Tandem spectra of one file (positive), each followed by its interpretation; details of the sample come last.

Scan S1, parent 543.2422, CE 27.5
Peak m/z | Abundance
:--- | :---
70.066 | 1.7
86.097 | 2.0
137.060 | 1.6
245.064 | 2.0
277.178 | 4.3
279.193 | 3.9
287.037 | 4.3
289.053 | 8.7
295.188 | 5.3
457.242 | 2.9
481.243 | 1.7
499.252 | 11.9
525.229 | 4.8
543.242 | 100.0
Neutral losses: CO2 to 499.252, C3H2O3 to 457.242. Low-mass fragments fit 137.060 C8H9O2+. Candidate ion formulas, none certain: C25H36N4NaO8+ (79% of fragment height). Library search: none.

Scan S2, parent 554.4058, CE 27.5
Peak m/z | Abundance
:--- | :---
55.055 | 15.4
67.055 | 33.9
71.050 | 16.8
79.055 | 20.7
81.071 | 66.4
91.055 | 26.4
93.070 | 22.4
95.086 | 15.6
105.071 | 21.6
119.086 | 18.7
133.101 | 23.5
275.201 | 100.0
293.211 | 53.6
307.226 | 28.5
Tentative composition C31H56NO7+.
Peak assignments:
55.055 C4H7+
67.055 C5H7+
71.050 C4H7O+
79.055 C6H7+
81.071 C6H9+
91.055 C7H7+
93.070 C7H9+
95.086 C7H11+
105.071 C8H9+
119.086 C9H11+
133.101 C10H13+
275.201 C18H27O2+
293.211 C18H29O3+
307.226 C19H31O3+

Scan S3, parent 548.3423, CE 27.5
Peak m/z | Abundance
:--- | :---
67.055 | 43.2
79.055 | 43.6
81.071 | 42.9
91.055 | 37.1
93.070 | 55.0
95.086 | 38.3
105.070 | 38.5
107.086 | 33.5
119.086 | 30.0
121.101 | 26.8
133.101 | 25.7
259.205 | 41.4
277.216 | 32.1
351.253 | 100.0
Tentatively the lipid MGMG 18:3;O (C27H46O10, [M+NH4]+).
Peak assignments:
67.055 C5H7+
79.055 C6H7+
81.071 C6H9+
91.055 C7H7+
93.070 C7H9+
95.086 C7H11+
105.070 C8H9+
107.086 C8H11+
119.086 C9H11+
121.101 C9H13+
133.101 C10H13+
259.205 C18H27O+
277.216 C18H29O2+
351.253 C21H35O4+

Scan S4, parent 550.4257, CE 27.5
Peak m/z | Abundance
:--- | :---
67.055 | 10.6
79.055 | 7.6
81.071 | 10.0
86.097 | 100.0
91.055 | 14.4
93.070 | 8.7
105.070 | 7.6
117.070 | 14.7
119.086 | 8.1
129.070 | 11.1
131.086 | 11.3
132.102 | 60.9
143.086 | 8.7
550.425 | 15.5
Ion C36H56NO3+, likely [M+H]+ of C36H55NO3; structure open.
Peak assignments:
67.055 C5H7+
79.055 C6H7+
81.071 C6H9+
86.097 C5H12N+
91.055 C7H7+
93.070 C7H9+
105.070 C8H9+
117.070 C9H9+
119.086 C9H11+
129.070 C10H9+
131.086 C10H11+
132.102 C6H14NO2+
143.086 C11H11+
550.425 precursor

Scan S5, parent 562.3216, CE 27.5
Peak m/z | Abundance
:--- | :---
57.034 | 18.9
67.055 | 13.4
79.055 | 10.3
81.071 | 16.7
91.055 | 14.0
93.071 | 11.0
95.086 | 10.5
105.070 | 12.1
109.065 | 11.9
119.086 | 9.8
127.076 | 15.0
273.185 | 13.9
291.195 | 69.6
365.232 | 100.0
Ion C27H48NO11+, likely [M+NH4]+ of C27H44O11; structure open.
Peak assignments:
57.034 C3H5O+
67.055 C5H7+
79.055 C6H7+
81.071 C6H9+
91.055 C7H7+
93.071 C7H9+
95.086 C7H11+
105.070 C8H9+
109.065 C7H9O+
119.086 C9H11+
127.076 C7H11O2+
273.185 C18H25O2+
291.195 C18H27O3+
365.232 C21H33O5+

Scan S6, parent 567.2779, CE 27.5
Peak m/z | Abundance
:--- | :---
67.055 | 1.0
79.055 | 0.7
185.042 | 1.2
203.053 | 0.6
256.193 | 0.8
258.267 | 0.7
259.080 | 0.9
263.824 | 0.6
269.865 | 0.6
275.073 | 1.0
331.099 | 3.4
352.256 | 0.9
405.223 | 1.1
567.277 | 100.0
Tentative composition C27H44NaO11+.

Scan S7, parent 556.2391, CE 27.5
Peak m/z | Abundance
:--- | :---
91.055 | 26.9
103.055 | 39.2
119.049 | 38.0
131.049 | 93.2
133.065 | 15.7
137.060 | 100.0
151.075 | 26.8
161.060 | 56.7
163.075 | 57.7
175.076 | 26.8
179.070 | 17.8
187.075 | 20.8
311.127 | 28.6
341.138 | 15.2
Tentatively COc1cc(C(OC2OC(CO)C(O)C(O)C2O)C(CO)Oc2ccc(C=CCO)cc2OC)ccc1O or a related isomer (C26H34O12, [M+NH4]+).
Possible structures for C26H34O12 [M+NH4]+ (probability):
Citrusin A, COc1cc(C=CCO)ccc1OC(CO)C(O)c1ccc(OC2OC(CO)C(O)C(O)C2O)c(OC)c1 (30%)
COc1ccc(C(OC2OC(CO)C(O)C(O)C2O)C(CO)Oc2ccc(C=CCO)cc2OC)cc1O (13%)
COc1cc(C(OC2OC(CO)C(O)C(O)C2O)C(CO)Oc2ccc(C=CCO)cc2OC)ccc1O (11%)
COc1cc(C(O)C(CO)Oc2ccc(C=CCOC3OC(CO)C(O)C(O)C3O)cc2OC)ccc1O (7%)
COc1cc(C(O)C(COC2OC(CO)C(O)C(O)C2O)Oc2ccc(C=CCO)cc2OC)ccc1O (7%)
not listed (32%)
Peak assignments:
91.055 C7H7+
103.055 C8H7+
119.049 C8H7O+
131.049 C9H7O+
133.065 C9H9O+
137.060 C8H9O2+
151.075 C9H11O2+
161.060 C10H9O2+
163.075 C10H11O2+
175.076 C11H11O2+
179.070 C10H11O3+
187.075 C12H11O2+

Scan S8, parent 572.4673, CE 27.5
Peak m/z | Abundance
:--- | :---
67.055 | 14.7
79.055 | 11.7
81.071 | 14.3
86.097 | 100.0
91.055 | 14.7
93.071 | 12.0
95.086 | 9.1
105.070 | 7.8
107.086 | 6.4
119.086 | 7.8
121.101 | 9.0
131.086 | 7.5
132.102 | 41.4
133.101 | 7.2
Tentative composition C36H62NO4+.
Peak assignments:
67.055 C5H7+
79.055 C6H7+
81.071 C6H9+
86.097 C5H12N+
91.055 C7H7+
93.071 C7H9+
95.086 C7H11+
105.070 C8H9+
107.086 C8H11+
119.086 C9H11+
121.101 C9H13+
131.086 C10H11+
132.102 C6H14NO2+
133.101 C10H13+

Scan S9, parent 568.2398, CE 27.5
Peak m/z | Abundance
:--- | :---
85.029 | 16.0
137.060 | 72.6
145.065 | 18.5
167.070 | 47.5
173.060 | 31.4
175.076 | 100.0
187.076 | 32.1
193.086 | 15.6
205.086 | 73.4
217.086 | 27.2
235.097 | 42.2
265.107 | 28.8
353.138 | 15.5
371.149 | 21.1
Tentatively Isoeucommin A, COc1cc(C2OCC3C(c4cc(OC)c(O)c(OC)c4)OCC23)ccc1OC1OC(CO)C(O)C(O)C1O or a related isomer (C27H34O12, [M+NH4]+). Likely class: Lignan glycosides.
Possible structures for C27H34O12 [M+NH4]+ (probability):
Eucommin A, COc1cc(C2OCC3C(c4cc(OC)c(OC5OC(CO)C(O)C(O)C5O)c(OC)c4)OCC23)ccc1O (16%)
Isoeucommin A, COc1cc(C2OCC3C(c4cc(OC)c(O)c(OC)c4)OCC23)ccc1OC1OC(CO)C(O)C(O)C1O (8%)
not listed (76%)
Peak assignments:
85.029 C4H5O2+
137.060 C8H9O2+
145.065 C10H9O+
167.070 C9H11O3+
173.060 C11H9O2+
175.076 C11H11O2+
187.076 C12H11O2+
193.086 C11H13O3+
205.086 C12H13O3+
217.086 C13H13O3+
235.097 C13H15O4+
265.107 C14H17O5+
371.149 C21H23O6+

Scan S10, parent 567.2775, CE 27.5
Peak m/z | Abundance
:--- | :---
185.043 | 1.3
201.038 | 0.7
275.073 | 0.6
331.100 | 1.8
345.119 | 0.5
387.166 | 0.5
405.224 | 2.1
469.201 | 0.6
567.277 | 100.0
Ion C27H44NaO11+, likely [M+Na]+ of C27H44O11; structure open.
Peak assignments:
185.043 C6H10NaO5+
201.038 C6H10NaO6+
331.100 C12H20NaO9+
345.119 C15H21O9+
387.166 C18H27O9+
567.277 precursor

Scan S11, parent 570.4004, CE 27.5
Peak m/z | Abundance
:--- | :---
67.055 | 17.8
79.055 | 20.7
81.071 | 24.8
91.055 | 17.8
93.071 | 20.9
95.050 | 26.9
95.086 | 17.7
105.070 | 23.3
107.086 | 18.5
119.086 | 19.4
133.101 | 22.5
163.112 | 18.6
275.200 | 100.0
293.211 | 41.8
Ion C31H56NO8+, likely [M+NH4]+ of C31H52O8; structure open.
Peak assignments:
67.055 C5H7+
79.055 C6H7+
81.071 C6H9+
91.055 C7H7+
93.071 C7H9+
95.050 C6H7O+
95.086 C7H11+
105.070 C8H9+
107.086 C8H11+
119.086 C9H11+
133.101 C10H13+
163.112 C11H15O+
275.200 C18H27O2+
293.211 C18H29O3+

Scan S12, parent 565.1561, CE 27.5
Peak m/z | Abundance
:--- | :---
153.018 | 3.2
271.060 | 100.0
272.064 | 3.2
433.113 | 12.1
Tentatively Apiin, O=c1cc(-c2ccc(O)cc2)oc2cc(OC3OC(CO)C(O)C(O)C3OC3OCC(O)(CO)C3O)cc(O)c12 or a related isomer (C26H28O14, [M+H]+).
Possible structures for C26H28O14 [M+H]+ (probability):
Apiin, O=c1cc(-c2ccc(O)cc2)oc2cc(OC3OC(CO)C(O)C(O)C3OC3OCC(O)(CO)C3O)cc(O)c12 (53%)
not listed (47%)
Peak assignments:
271.060 C15H11O5+
433.113 C21H21O10+

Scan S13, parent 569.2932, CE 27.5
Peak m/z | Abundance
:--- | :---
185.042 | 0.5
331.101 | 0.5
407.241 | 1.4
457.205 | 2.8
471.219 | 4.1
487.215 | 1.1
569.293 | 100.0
Ion C27H46NaO11+, likely [M+Na]+ of C27H46O11; structure open.
Peak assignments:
185.042 C6H10NaO5+
331.101 C12H20NaO9+
407.241 C21H36NaO6+
457.205 C20H34NaO10+
487.215 C21H36NaO11+ loss of C6H10
569.293 precursor

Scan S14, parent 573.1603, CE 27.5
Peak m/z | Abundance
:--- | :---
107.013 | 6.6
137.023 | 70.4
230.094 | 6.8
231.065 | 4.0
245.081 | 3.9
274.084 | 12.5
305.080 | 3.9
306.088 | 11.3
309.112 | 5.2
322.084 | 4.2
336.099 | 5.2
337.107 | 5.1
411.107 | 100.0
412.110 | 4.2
Ion C28H29O13+, likely [M+H]+ of C28H28O13; structure open.
Peak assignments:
137.023 C7H5O3+
231.065 C13H11O4+
274.084 C15H14O5+•
306.088 C19H14O4+•
309.112 C19H17O4+
337.107 C20H17O5+
411.107 C22H19O8+

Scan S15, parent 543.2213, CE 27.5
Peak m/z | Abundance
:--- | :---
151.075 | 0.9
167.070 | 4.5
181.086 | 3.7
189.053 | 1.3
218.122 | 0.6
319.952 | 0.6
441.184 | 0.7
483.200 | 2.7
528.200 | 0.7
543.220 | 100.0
Neutral losses: C2H4O2 to 483.200. Low-mass fragments fit 167.070 C9H11O3+. No confident formula. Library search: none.

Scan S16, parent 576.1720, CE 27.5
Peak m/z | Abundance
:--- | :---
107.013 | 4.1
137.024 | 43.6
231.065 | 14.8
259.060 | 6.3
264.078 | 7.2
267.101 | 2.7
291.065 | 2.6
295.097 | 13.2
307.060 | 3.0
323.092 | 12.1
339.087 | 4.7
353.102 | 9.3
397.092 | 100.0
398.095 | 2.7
Candidate ion formulas, none certain: C27H30NO13+ (91% of fragment height). Assuming C27H30NO13+: peaks explained: 397.092 C21H17O8+, 353.102 C20H17O6+, 339.087 C19H15O6+, 323.092 C19H15O5+, 295.097 C18H15O4+, 259.060 C14H11O5+, 231.065 C13H11O4+, 137.024 C7H5O3+. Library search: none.

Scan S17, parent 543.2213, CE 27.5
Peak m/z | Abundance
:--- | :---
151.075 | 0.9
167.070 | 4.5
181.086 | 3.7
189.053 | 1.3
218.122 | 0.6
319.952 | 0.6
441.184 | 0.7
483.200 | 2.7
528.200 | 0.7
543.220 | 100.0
Neutral losses: C2H4O2 to 483.200. Low-mass fragments fit 167.070 C9H11O3+. No confident formula. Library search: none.

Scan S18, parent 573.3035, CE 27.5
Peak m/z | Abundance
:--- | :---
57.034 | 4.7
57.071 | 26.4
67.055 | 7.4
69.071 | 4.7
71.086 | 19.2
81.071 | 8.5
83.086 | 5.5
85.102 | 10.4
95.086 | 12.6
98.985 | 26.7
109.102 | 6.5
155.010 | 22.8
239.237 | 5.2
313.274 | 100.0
Likely the lipid LPI 16:0 (C25H49O12P, [M+H]+).
Peak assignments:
57.034 C3H5O+
57.071 C4H9+
67.055 C5H7+
69.071 C5H9+
71.086 C5H11+
81.071 C6H9+
83.086 C6H11+
85.102 C6H13+
95.086 C7H11+
98.985 H4O4P+
109.102 C8H13+
155.010 C3H8O5P+
239.237 C16H31O+
313.274 C19H37O3+

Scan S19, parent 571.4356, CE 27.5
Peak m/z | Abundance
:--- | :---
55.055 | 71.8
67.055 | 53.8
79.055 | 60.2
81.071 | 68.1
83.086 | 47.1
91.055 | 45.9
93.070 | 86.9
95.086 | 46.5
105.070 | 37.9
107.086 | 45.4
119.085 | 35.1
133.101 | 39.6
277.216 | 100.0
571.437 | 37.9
Low-mass fragments fit 133.101 C10H13+, 119.085 C9H11+, 107.086 C8H11+, 105.070 C8H9+, 95.086 C7H11+, 93.070 C7H9+, 91.055 C7H7+, 79.055 C6H7+. No confident formula. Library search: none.

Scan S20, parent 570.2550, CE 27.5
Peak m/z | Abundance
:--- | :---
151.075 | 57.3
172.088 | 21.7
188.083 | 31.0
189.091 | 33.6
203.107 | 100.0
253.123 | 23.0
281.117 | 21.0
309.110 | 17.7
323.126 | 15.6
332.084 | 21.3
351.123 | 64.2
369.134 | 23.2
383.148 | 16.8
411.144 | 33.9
No confident formula. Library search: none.

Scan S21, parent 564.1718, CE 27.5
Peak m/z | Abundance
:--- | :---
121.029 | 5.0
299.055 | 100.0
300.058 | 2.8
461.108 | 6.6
Tentative composition C26H30NO13+.
Peak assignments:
121.029 C7H5O2+
299.055 C16H11O6+
461.108 C22H21O11+

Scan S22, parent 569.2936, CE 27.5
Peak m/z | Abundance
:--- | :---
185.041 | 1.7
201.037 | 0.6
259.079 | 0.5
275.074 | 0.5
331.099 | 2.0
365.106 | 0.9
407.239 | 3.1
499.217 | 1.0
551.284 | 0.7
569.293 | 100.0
Tentative composition C27H46NaO11+.
Peak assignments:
185.041 C6H10NaO5+
201.037 C6H10NaO6+
259.079 C9H16NaO7+
275.074 C9H16NaO8+
365.106 C12H22NaO11+
499.217 C22H36NaO11+ loss of C5H10
551.284 C27H44NaO10+ loss of H2O
569.293 precursor

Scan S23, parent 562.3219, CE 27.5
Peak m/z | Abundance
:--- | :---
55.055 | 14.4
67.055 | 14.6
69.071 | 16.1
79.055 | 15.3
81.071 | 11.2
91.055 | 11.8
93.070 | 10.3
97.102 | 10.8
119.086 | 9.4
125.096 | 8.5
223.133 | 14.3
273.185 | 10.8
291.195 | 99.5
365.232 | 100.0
Ion C27H48NO11+, likely [M+NH4]+ of C27H44O11; structure open.
Peak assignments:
55.055 C4H7+
67.055 C5H7+
69.071 C5H9+
79.055 C6H7+
81.071 C6H9+
91.055 C7H7+
93.070 C7H9+
97.102 C7H13+
119.086 C9H11+
125.096 C8H13O+
223.133 C13H19O3+
273.185 C18H25O2+
291.195 C18H27O3+
365.232 C21H33O5+

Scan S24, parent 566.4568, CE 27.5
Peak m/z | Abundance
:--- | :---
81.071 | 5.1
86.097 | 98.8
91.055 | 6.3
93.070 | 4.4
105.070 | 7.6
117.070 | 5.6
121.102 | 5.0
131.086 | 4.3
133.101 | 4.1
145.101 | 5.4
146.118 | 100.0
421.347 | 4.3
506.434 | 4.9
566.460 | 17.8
Ion C37H60NO3+, likely [M+H]+ of C37H59NO3; structure open.
Peak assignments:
81.071 C6H9+
86.097 C5H12N+
91.055 C7H7+
93.070 C7H9+
105.070 C8H9+
117.070 C9H9+
121.102 C9H13+
131.086 C10H11+
133.101 C10H13+
145.101 C11H13+
146.118 C7H16NO2+
421.347 C30H45O+
566.460 precursor

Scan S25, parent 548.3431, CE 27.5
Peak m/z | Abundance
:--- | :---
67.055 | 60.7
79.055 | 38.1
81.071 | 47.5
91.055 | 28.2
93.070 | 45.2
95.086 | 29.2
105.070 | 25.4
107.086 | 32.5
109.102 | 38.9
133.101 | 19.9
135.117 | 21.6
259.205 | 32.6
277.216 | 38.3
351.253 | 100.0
Tentatively the lipid MGMG 18:3;O (C27H46O10, [M+NH4]+).
Peak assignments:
67.055 C5H7+
79.055 C6H7+
81.071 C6H9+
91.055 C7H7+
93.070 C7H9+
95.086 C7H11+
105.070 C8H9+
107.086 C8H11+
109.102 C8H13+
133.101 C10H13+
135.117 C10H15+
259.205 C18H27O+
277.216 C18H29O2+
351.253 C21H35O4+

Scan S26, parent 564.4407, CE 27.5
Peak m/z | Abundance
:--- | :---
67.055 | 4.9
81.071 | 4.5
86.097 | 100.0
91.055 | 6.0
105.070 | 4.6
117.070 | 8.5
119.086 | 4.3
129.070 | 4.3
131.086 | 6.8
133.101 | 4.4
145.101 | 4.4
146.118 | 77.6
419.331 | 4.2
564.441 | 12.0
Ion C37H58NO3+, likely [M+H]+ of C37H57NO3; structure open.
Possible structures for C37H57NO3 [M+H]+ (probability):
CCC=CCC=CCC=CCC=CCC=CCC=CCC=CCC=CCCCCC(=O)NC(CC(C)C)C(=O)OC (in silico) (10%)
not listed (90%)
Peak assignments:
67.055 C5H7+
81.071 C6H9+
86.097 C5H12N+
91.055 C7H7+
105.070 C8H9+
117.070 C9H9+
119.086 C9H11+
129.070 C10H9+
131.086 C10H11+
133.101 C10H13+
145.101 C11H13+
146.118 C7H16NO2+
419.331 C30H43O+
564.441 precursor

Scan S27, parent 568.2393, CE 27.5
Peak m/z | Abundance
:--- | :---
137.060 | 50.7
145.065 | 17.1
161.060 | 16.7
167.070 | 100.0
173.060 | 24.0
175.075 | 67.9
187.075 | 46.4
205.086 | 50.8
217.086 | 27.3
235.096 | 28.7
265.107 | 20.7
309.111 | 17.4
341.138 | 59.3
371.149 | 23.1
Tentatively Isoeucommin A, COc1cc(C2OCC3C(c4cc(OC)c(O)c(OC)c4)OCC23)ccc1OC1OC(CO)C(O)C(O)C1O or a related isomer (C27H34O12, [M+NH4]+). Likely class: Lignan glycosides.
Possible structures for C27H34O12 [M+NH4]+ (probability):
Eucommin A, COc1cc(C2OCC3C(c4cc(OC)c(OC5OC(CO)C(O)C(O)C5O)c(OC)c4)OCC23)ccc1O (16%)
Isoeucommin A, COc1cc(C2OCC3C(c4cc(OC)c(O)c(OC)c4)OCC23)ccc1OC1OC(CO)C(O)C(O)C1O (8%)
not listed (76%)
Peak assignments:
137.060 C8H9O2+
145.065 C10H9O+
161.060 C10H9O2+
167.070 C9H11O3+
173.060 C11H9O2+
175.075 C11H11O2+
187.075 C12H11O2+
205.086 C12H13O3+
217.086 C13H13O3+
235.096 C13H15O4+
265.107 C14H17O5+
341.138 C20H21O5+
371.149 C21H23O6+

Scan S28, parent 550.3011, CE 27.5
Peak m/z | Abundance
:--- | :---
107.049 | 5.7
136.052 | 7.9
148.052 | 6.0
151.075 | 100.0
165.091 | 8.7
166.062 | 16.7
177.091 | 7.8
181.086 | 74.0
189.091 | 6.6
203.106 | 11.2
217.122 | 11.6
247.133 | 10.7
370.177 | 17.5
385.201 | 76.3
Candidate ion formulas, none certain: C29H44NO9+ (94% of fragment height). Assuming C29H44NO9+: main product ions: 385.201 C23H29O5+, 247.133 C15H19O3+, 217.122 C14H17O2+, 203.106 C13H15O2+, 189.091 C12H13O2+, 181.086 C10H13O3+, 177.091 C11H13O2+, 165.091 C10H13O2+, 151.075 C9H11O2+, 107.049 C7H7O+. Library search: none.

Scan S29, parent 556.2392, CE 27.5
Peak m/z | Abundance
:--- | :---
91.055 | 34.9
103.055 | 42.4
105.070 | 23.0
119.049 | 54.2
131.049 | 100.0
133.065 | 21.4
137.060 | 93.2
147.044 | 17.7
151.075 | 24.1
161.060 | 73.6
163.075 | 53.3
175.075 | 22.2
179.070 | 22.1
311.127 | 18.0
Tentatively COc1cc(C(OC2OC(CO)C(O)C(O)C2O)C(CO)Oc2ccc(C=CCO)cc2OC)ccc1O or a related isomer (C26H34O12, [M+NH4]+).
Possible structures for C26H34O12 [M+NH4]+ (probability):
Citrusin A, COc1cc(C=CCO)ccc1OC(CO)C(O)c1ccc(OC2OC(CO)C(O)C(O)C2O)c(OC)c1 (30%)
COc1ccc(C(OC2OC(CO)C(O)C(O)C2O)C(CO)Oc2ccc(C=CCO)cc2OC)cc1O (13%)
COc1cc(C(OC2OC(CO)C(O)C(O)C2O)C(CO)Oc2ccc(C=CCO)cc2OC)ccc1O (11%)
COc1cc(C(O)C(CO)Oc2ccc(C=CCOC3OC(CO)C(O)C(O)C3O)cc2OC)ccc1O (7%)
COc1cc(C(O)C(COC2OC(CO)C(O)C(O)C2O)Oc2ccc(C=CCO)cc2OC)ccc1O (7%)
not listed (32%)
Peak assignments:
91.055 C7H7+
103.055 C8H7+
105.070 C8H9+
119.049 C8H7O+
131.049 C9H7O+
133.065 C9H9O+
137.060 C8H9O2+
147.044 C9H7O2+
151.075 C9H11O2+
161.060 C10H9O2+
163.075 C10H11O2+
175.075 C11H11O2+
179.070 C10H11O3+

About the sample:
Study organism: Rostellularia procumbens
Instrument: Q Exactive
Study: Reference metabolome of Rostellularia procumbens, several tissues, redundant spectra removed
